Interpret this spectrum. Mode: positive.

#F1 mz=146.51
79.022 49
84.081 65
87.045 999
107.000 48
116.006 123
No annotation. Retention time: 33 s.

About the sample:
Acquired on: Q Exactive
Preparation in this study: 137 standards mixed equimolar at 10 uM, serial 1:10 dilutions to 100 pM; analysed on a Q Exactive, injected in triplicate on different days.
This injection: material: mixture of 137 standard compounds; method: Q Exactive; dose: 1 uM; run type: standard
Dataset: 137 Standarts QE No Background
